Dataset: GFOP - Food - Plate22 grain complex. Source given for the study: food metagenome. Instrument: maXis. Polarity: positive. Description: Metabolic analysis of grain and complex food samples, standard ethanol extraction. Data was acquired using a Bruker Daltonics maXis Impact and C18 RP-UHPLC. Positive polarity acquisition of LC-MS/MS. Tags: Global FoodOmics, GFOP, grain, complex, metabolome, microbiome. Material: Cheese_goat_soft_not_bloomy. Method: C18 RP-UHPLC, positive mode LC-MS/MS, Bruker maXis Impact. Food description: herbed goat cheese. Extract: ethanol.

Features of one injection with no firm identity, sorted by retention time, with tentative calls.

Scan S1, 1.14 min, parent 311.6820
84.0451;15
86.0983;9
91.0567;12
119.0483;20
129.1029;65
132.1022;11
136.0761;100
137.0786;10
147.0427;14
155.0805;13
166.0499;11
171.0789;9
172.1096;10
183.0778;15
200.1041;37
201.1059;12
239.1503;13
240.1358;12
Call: By mass alone: 84.0451 C4H6NO+. Possible markers: 84.0451 (glutamate or glutamine fragment). Formula: undetermined. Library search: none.

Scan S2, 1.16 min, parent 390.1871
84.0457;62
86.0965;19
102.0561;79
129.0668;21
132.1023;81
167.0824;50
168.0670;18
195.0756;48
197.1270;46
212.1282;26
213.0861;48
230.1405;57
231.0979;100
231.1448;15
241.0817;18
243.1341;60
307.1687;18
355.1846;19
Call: Tentatively Glu-Glu-Ile, CCC(C)C(NC(=O)C(CCC(=O)O)NC(=O)C(N)CCC(=O)O)C(=O)O or a related isomer (C16H27N3O8, [M+H]+).
Chance of each structure for C16H27N3O8 [M+H]+: Glu-Glu-Leu, CC(C)CC(NC(=O)C(CCC(=O)O)NC(=O)C(N)CCC(=O)O)C(=O)O: 30%; Glu-Glu-Ile, CCC(C)C(NC(=O)C(CCC(=O)O)NC(=O)C(N)CCC(=O)O)C(=O)O: 8%; none of these: 62%

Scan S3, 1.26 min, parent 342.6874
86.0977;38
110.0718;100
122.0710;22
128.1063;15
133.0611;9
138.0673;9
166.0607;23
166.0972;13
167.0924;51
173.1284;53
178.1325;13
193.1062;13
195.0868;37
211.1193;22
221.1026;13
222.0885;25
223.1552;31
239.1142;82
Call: By mass alone: 86.0977 C5H12N+. Possible markers: 86.0977 (leucine or isoleucine immonium). Formula: undetermined. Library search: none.

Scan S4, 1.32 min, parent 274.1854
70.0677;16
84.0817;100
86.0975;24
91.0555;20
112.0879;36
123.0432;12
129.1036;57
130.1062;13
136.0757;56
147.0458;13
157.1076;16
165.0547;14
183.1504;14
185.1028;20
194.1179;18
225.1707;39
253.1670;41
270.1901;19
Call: By mass alone: 86.0975 C5H12N+, 84.0817 C5H10N+. Possible markers: 86.0975 (leucine or isoleucine immonium), 84.0817 (lysine or pipecolate immonium). Formula: undetermined. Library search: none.

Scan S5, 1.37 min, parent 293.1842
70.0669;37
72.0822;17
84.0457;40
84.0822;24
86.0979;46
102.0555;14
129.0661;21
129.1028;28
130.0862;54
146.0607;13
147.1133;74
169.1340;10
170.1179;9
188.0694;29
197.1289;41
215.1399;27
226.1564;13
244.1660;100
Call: Mass differences fit C6H6 to 215.1399. By mass alone: 102.0555 C4H8NO2+, 86.0979 C5H12N+, 84.0822 C5H10N+, 84.0457 C4H6NO+, 72.0822 C4H10N+, 70.0669 C4H8N+. Possible markers: 86.0979 (leucine or isoleucine immonium), 84.0822 (lysine or pipecolate immonium), 84.0457 (glutamate or glutamine fragment). Formula: undetermined. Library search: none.

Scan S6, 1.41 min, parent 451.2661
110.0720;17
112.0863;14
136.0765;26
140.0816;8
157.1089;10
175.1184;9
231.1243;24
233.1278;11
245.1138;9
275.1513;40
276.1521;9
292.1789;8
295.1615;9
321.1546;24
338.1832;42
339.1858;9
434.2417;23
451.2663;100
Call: Mass differences fit NH3 to 434.2417. Tentatively Arg-Tyr-Ile, CCC(C)C(NC(=O)C(Cc1ccc(O)cc1)NC(=O)C(N)CCCN=C(N)N)C(=O)O or a related isomer (C21H34N6O5, [M+H]+). Likely class: Polypeptides.
Chance of each structure for C21H34N6O5 [M+H]+: Arg-Tyr-Ile, CCC(C)C(NC(=O)C(Cc1ccc(O)cc1)NC(=O)C(N)CCCN=C(N)N)C(=O)O: 5%; Arg-Tyr-Leu, CC(C)CC(NC(=O)C(Cc1ccc(O)cc1)NC(=O)C(N)CCCN=C(N)N)C(=O)O: 5%; none of these: 90%

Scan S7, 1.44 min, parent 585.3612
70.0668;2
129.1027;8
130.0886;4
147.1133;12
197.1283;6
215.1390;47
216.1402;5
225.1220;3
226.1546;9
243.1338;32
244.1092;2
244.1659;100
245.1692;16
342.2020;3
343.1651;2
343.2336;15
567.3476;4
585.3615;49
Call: Tentatively CCC(C)C(NC(=O)C(N)CCC(=O)O)C(=O)NC(C(=O)N1CCCC1C(=O)NC(CCCCN)C(=O)O)C(C)C or a related isomer (C27H48N6O8, [M+H]+). Likely class: Polypeptides.
Chance of each structure for C27H48N6O8 [M+H]+: CCC(C)C(NC(=O)C(N)CCC(=O)O)C(=O)NC(C(=O)N1CCCC1C(=O)NC(CCCCN)C(=O)O)C(C)C: 21%; none of these: 79%

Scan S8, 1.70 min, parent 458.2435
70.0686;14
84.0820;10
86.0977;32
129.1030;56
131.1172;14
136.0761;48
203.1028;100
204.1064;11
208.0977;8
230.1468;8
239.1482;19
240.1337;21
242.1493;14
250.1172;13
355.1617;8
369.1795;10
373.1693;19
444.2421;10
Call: By mass alone: 86.0977 C5H12N+, 84.0820 C5H10N+. Possible markers: 86.0977 (leucine or isoleucine immonium). Candidate ion formulas, none certain: C25H36N3O3S+, score 0.11. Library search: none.

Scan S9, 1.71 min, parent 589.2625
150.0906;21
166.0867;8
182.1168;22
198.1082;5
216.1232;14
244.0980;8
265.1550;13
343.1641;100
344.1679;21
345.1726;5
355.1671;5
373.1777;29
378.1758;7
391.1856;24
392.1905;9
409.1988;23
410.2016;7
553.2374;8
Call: Mass differences fit C6H12O6 to 409.1988. Candidate ion formulas, none certain: C32H37N4O7+, score 0.13. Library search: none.

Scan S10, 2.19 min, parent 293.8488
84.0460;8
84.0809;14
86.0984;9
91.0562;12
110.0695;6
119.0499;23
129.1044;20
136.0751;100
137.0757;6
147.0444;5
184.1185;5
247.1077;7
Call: By mass alone: 84.0809 C5H10N+, 84.0460 C4H6NO+. Formula: undetermined. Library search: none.

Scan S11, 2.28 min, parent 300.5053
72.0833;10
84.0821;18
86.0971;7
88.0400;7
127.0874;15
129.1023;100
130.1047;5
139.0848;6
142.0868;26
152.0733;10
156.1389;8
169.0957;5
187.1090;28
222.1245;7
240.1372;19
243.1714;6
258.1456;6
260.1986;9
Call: By mass alone: 88.0400 C3H6NO2+, 86.0971 C5H12N+, 84.0821 C5H10N+. Possible markers: 84.0821 (lysine or pipecolate immonium). Formula: undetermined. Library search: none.

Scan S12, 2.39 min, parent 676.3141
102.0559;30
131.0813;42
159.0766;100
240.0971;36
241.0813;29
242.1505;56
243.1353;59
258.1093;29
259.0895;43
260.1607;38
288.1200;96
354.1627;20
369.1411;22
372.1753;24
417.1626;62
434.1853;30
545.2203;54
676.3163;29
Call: By mass alone: 102.0559 C4H8NO2+. Formula: undetermined. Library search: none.

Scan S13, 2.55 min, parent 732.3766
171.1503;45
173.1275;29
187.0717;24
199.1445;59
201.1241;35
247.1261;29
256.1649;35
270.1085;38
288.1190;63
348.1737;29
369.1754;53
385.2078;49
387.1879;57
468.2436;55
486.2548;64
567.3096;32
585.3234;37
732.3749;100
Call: Ion C31H54N7O13+, likely [M+H]+ of C31H53N7O13; structure open.
Chance of each structure for C31H53N7O13 [M+H]+: CC(C)C(N)C(=O)NC(C(=O)NCC(=O)NC(CCC(=O)O)C(=O)NC(C(=O)NC(C(=O)NC(CCC(=O)O)C(=O)O)C(C)C)C(C)O)C(C)C (in silico): 17%; none of these: 83%

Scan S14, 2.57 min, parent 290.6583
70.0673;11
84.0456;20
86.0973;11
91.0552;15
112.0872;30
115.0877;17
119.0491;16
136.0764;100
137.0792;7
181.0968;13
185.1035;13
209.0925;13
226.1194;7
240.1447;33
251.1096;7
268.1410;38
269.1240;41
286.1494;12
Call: By mass alone: 86.0973 C5H12N+, 84.0456 C4H6NO+. Possible markers: 84.0456 (glutamate or glutamine fragment). Formula: undetermined. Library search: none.

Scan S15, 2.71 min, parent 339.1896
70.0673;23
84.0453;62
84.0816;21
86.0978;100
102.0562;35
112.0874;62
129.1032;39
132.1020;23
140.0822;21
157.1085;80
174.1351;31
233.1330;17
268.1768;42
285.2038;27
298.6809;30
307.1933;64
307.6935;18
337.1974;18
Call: By mass alone: 102.0562 C4H8NO2+, 86.0978 C5H12N+, 84.0816 C5H10N+, 84.0453 C4H6NO+. Possible markers: 86.0978 (leucine or isoleucine immonium), 84.0816 (lysine or pipecolate immonium), 84.0453 (glutamate or glutamine fragment). Formula: undetermined. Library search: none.

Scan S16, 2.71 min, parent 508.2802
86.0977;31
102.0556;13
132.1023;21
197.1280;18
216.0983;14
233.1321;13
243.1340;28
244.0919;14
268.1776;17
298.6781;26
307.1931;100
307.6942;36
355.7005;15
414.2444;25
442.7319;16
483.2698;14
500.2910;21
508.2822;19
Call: By mass alone: 102.0556 C4H8NO2+, 86.0977 C5H12N+. Possible markers: 86.0977 (leucine or isoleucine immonium). Formula: undetermined. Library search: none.

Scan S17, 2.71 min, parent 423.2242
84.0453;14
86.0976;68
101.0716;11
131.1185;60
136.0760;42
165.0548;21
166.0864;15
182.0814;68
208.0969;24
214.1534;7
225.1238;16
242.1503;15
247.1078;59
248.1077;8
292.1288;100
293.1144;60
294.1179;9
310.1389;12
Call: By mass alone: 101.0716 C4H9N2O+, 86.0976 C5H12N+, 84.0453 C4H6NO+. Possible markers: 86.0976 (leucine or isoleucine immonium). Formula: undetermined. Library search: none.

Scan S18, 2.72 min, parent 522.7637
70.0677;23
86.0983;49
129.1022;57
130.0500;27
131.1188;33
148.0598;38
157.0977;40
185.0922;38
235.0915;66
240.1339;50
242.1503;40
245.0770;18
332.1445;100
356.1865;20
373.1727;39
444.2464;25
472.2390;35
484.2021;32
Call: Formula: undetermined. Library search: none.

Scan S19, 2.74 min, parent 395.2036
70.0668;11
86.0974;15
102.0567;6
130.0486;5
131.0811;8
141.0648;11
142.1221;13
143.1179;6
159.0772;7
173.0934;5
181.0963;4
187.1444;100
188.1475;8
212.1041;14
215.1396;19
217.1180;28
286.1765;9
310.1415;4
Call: Mass differences fit C6H12O6 to 215.1396. By mass alone: 86.0974 C5H12N+, 70.0668 C4H8N+. Formula: undetermined. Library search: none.

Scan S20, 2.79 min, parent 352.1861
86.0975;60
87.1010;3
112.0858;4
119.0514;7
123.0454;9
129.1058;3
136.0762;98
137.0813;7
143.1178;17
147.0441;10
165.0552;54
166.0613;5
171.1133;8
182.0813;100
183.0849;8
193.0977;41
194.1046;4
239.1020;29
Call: Ion C17H26N3O5+, likely [M+H]+ of C17H25N3O5; structure open. Likely class: Polypeptides. This scan alone may not settle the call.
Chance of each structure for C17H25N3O5 [M+H]+: Leu-Gly-Tyr, CC(C)CC(N)C(=O)NCC(=O)NC(Cc1ccc(O)cc1)C(=O)O: 46%; Ile-Gly-Tyr, CCC(C)C(N)C(=O)NCC(=O)NC(Cc1ccc(O)cc1)C(=O)O: 6%; Gly-Leu-Tyr, CC(C)CC(NC(=O)CN)C(=O)NC(Cc1ccc(O)cc1)C(=O)O: 4%; none of these: 44%

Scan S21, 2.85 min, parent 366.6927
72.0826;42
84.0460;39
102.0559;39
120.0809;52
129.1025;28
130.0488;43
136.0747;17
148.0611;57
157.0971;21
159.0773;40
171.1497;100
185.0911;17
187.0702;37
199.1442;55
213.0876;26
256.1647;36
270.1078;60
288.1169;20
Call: By mass alone: 102.0559 C4H8NO2+, 84.0460 C4H6NO+. Possible markers: 84.0460 (glutamate or glutamine fragment). Formula: undetermined. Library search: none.

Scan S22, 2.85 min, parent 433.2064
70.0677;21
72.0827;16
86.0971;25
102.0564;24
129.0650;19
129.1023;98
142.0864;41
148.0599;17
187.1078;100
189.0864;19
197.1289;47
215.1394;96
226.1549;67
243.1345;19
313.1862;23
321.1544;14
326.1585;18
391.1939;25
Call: By mass alone: 102.0564 C4H8NO2+, 86.0971 C5H12N+. Possible markers: 86.0971 (leucine or isoleucine immonium). Formula: undetermined. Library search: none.

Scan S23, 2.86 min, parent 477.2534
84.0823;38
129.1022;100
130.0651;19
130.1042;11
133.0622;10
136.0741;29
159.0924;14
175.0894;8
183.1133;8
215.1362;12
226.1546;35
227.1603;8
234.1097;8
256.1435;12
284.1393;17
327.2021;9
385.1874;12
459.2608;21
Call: By mass alone: 84.0823 C5H10N+. Possible markers: 84.0823 (lysine or pipecolate immonium). Formula: undetermined. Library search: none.

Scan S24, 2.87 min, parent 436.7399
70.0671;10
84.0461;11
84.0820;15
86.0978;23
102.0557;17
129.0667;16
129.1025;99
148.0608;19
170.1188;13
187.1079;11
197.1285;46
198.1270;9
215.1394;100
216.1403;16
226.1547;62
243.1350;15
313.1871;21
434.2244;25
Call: By mass alone: 102.0557 C4H8NO2+, 86.0978 C5H12N+, 84.0820 C5H10N+, 84.0461 C4H6NO+. Possible markers: 86.0978 (leucine or isoleucine immonium). Formula: undetermined. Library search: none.

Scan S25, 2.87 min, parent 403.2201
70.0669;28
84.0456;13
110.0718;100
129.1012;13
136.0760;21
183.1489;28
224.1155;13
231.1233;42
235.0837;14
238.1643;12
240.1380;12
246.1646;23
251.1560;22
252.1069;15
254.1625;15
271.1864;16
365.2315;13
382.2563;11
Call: By mass alone: 84.0456 C4H6NO+, 70.0669 C4H8N+. Possible markers: 70.0669 (proline immonium). Formula: undetermined. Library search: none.
